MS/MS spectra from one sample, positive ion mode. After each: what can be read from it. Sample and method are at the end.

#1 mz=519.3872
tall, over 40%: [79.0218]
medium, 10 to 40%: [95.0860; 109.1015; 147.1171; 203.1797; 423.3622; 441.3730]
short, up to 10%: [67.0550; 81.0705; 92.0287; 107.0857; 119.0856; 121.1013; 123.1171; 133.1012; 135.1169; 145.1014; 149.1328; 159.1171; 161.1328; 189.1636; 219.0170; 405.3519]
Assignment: Low-mass fragments fit 161.1328 C12H17+, 149.1328 C11H17+, 147.1171 C11H15+, 145.1014 C11H13+, 135.1169 C10H15+, 133.1012 C10H13+, 123.1171 C9H15+, 121.1013 C9H13+, 119.0856 C9H11+, 109.1015 C8H13+, 107.0857 C8H11+, 95.0860 C7H11+. No formula scored well. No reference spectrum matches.

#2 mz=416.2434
tall, over 40%: [71.0497 [C4H7O+]; 116.0705 [C5H10NO2+]; 301.1794 [C19H25O3+ (C5H9NO2 lost)]]
medium, 10 to 40%: [70.0657 [C4H8N+]; 92.0290; 217.0860 [C13H13O3+ (C11H21NO2 lost)]; 219.1010 [C13H15O3+ (C11H19NO2 lost)]; 223.1117 [C16H15O+ (C8H19NO4 lost)]; 231.1383 [C15H19O2+ (C9H15NO3 lost)]; 241.1221 [C16H17O2+ (C8H17NO3 lost)]; 243.1379 [C16H19O2+ (C8H15NO3 lost)]; 259.1325 [C16H19O3+ (C8H15NO2 lost)]; 273.1835; 283.1689 [C19H23O2+ (C5H11NO3 lost)]]
short, up to 10%: [183.0803 [C13H11O+]; 191.1074 [C12H15O2+]; 217.1225 [C14H17O2+ (C10H17NO3 lost)]; 225.1270 [C16H17O+ (C8H17NO4 lost)]; 231.1018 [C14H15O3+ (C10H19NO2 lost)]; 255.1737 [C18H23O+ (C6H11NO4 lost)]; 265.1586 [C19H21O+ (C5H13NO4 lost)]; 416.2430 [C24H34NO5+ (precursor)]]
Assignment: Likely formula C24H33NO5 ([M+H]+, ion C24H34NO5+). Estimated probability 0.81.

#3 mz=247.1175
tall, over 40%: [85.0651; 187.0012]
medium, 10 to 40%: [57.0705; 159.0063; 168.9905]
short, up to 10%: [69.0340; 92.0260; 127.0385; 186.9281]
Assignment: Tentative composition C11H19O6+. Some main peaks are unassigned, so the spectrum may be mixed.

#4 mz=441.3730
tall, over 40%: [95.0858 [C7H11+]; 203.1788 [C15H23+]; 423.3616 [C30H47O+ (H2O lost)]; 441.3728 [C30H49O2+ (precursor)]]
medium, 10 to 40%: [81.0701 [C6H9+]; 92.0297; 107.0850 [C8H11+]; 109.1010 [C8H13+]; 123.1167 [C9H15+]; 133.1013 [C10H13+]; 147.1165 [C11H15+]; 161.1326 [C12H17+]; 189.1635 [C14H21+]]
Assignment: Ion formula C30H49O2+; adduct and structure open. Class: Prenol lipids. This scan alone may not settle the call. Estimated probability 0.98.

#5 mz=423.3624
tall, over 40%: [92.0267 [C6H4O+•]; 423.3615 [C30H47O+ (precursor)]]
medium, 10 to 40%: [109.1010 [C8H13+]; 405.3511 [C30H45+ (H2O lost)]]
Assignment: Ion formula C30H47O+; adduct and structure open. This scan alone may not settle the call. Estimated probability 0.98.

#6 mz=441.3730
tall, over 40%: [441.3732 [C30H49O2+ (precursor)]]
medium, 10 to 40%: [81.0701 [C6H9+]; 92.0262 [C6H4O+•]; 95.0856 [C7H11+]; 109.1009 [C8H13+]; 203.1794 [C15H23+]; 423.3603]
Assignment: Ion formula C30H49O2+; adduct and structure open. Class: Prenol lipids. Estimated probability 1.00.

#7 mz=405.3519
tall, over 40%: [405.3520 [C30H45+ (precursor)]]
medium, 10 to 40%: [69.0706 [C5H9+]; 92.0286; 95.0859 [C7H11+]; 109.1015 [C8H13+]; 135.1174 [C10H15+]; 187.1484 [C14H19+]; 201.1644 [C15H21+]]
short, up to 10%: [81.0703 [C6H9+]; 107.0858 [C8H11+]; 145.1018 [C11H13+]; 213.1643 [C16H21+ (C14H24 lost)]]
Assignment: Likely formula C30H48O2 ([M+H-2H2O]+, ion C30H45+). Estimated probability 0.75.

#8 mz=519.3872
tall, over 40%: [423.3625 [C30H47O+ (C2H8O2S lost)]; 441.3730 [C30H49O2+ (C2H6OS lost)]]
medium, 10 to 40%: [405.3520 [C30H45+ (C2H10O3S lost)]; 424.3658; 442.3764]
short, up to 10%: [203.1796 [C15H23+]; 217.1953 [C16H25+]; 406.3554; 425.3707; 459.3835 [C30H51O3+ (C2H4S lost)]; 519.3873 [C32H55O3S+ (precursor)]]
Assignment: Tentative composition C32H55O3S+. Estimated probability 0.61.

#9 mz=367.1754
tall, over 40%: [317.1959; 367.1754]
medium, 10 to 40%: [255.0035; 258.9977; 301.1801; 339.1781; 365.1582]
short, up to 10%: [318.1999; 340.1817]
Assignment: Tentative composition C19H27O7+. This scan alone may not settle the call.

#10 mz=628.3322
tall, over 40%: [85.0651 [C5H9O+]; 247.1173 [C11H19O6+]]
medium, 10 to 40%: [57.0706 [C4H9+]; 69.0339 [C4H5O+]; 127.0388 [C6H7O3+]; 283.1688 [C19H23O2+]; 285.1839]
Assignment: [M+NH4]+ of C31H46O12; a weak lead is 3',4'-Didesulfo-4-carboxyatractyloside, C=C1C2CCC3C4(C)CC(OC5OC(CO)C(O)C(O)C5OC(=O)CC(C)C)CC(C(=O)O)(C(=O)O)C4CCC3(C2)C1O or something close to it. Class: Prenol lipids. Estimated probability 0.51.
Structure candidates for C31H46O12 [M+NH4]+, most likely first: 0.51 3',4'-Didesulfo-4-carboxyatractyloside, C=C1C2CCC3C4(C)CC(OC5OC(CO)C(O)C(O)C5OC(=O)CC(C)C)CC(C(=O)O)(C(=O)O)C4CCC3(C2)C1O | 0.49 other

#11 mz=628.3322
tall, over 40%: [85.0651 [C5H9O+]; 247.1170 [C11H19O6+]]
medium, 10 to 40%: [57.0705 [C4H9+]; 69.0340 [C4H5O+]; 127.0388 [C6H7O3+]; 283.1689 [C19H23O2+]; 285.1852 [C19H25O2+]]
short, up to 10%: [92.0283; 97.0285 [C5H5O2+]; 267.1741 [C19H23O+]; 347.1838]
Assignment: [M+NH4]+ of C31H46O12; a weak lead is 3',4'-Didesulfo-4-carboxyatractyloside, C=C1C2CCC3C4(C)CC(OC5OC(CO)C(O)C(O)C5OC(=O)CC(C)C)CC(C(=O)O)(C(=O)O)C4CCC3(C2)C1O or something close to it. Class: Prenol lipids. Estimated probability 0.51.
Structure candidates for C31H46O12 [M+NH4]+, most likely first: 0.51 3',4'-Didesulfo-4-carboxyatractyloside, C=C1C2CCC3C4(C)CC(OC5OC(CO)C(O)C(O)C5OC(=O)CC(C)C)CC(C(=O)O)(C(=O)O)C4CCC3(C2)C1O | 0.49 other

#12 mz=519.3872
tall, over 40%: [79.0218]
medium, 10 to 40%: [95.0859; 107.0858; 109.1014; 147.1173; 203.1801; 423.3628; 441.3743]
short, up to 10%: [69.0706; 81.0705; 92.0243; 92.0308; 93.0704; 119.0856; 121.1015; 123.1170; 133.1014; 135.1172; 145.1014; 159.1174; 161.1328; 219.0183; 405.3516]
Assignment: Low-mass fragments fit 161.1328 C12H17+, 147.1173 C11H15+, 135.1172 C10H15+, 133.1014 C10H13+, 123.1170 C9H15+, 121.1015 C9H13+, 119.0856 C9H11+, 109.1014 C8H13+, 107.0858 C8H11+, 95.0859 C7H11+. No formula scored well. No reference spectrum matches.

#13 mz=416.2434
tall, over 40%: [71.0498 [C4H7O+]; 116.0708 [C5H10NO2+]; 301.1801 [C19H25O3+ (C5H9NO2 lost)]]
medium, 10 to 40%: [70.0658 [C4H8N+]; 183.0803 [C13H11O+]; 191.1069 [C12H15O2+]; 203.1070 [C13H15O2+]; 217.0864 [C13H13O3+ (C11H21NO2 lost)]; 217.1226 [C14H17O2+ (C10H17NO3 lost)]; 219.1017 [C13H15O3+ (C11H19NO2 lost)]; 223.1116 [C16H15O+ (C8H19NO4 lost)]; 225.1276 [C16H17O+ (C8H17NO4 lost)]; 241.1223 [C16H17O2+ (C8H17NO3 lost)]; 243.1378 [C16H19O2+ (C8H15NO3 lost)]; 259.1324 [C16H19O3+ (C8H15NO2 lost)]; 265.1586 [C19H21O+ (C5H13NO4 lost)]; 273.1847 [C18H25O2+ (C6H9NO3 lost)]; 283.1696 [C19H23O2+ (C5H11NO3 lost)]; 416.2419 [C24H34NO5+ (precursor)]]
short, up to 10%: [69.0705 [C5H9+]; 92.0293; 213.1293]
Assignment: Likely formula C24H33NO5 ([M+H]+, ion C24H34NO5+). Estimated probability 0.81.

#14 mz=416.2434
tall, over 40%: [71.0498 [C4H7O+]; 116.0706 [C5H10NO2+]; 301.1799 [C19H25O3+ (C5H9NO2 lost)]]
medium, 10 to 40%: [70.0658 [C4H8N+]; 92.0298; 191.1071 [C12H15O2+]; 215.1082; 217.0866 [C13H13O3+ (C11H21NO2 lost)]; 223.1121 [C16H15O+ (C8H19NO4 lost)]; 225.1275 [C16H17O+ (C8H17NO4 lost)]; 231.1388 [C15H19O2+ (C9H15NO3 lost)]; 241.1225 [C16H17O2+ (C8H17NO3 lost)]; 259.1335 [C16H19O3+ (C8H15NO2 lost)]; 273.1856 [C18H25O2+ (C6H9NO3 lost)]; 283.1693 [C19H23O2+ (C5H11NO3 lost)]; 416.2438 [C24H34NO5+ (precursor)]]
Assignment: Likely formula C24H33NO5 ([M+H]+, ion C24H34NO5+). Estimated probability 0.81.

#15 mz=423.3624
tall, over 40%: [109.1010 [C8H13+]; 423.3619 [C30H47O+ (precursor)]]
medium, 10 to 40%: [92.0243; 92.0305; 95.0857 [C7H11+]; 107.0855 [C8H11+]; 405.3495]
Assignment: Ion formula C30H47O+; adduct and structure open. This scan alone may not settle the call. Estimated probability 0.93.
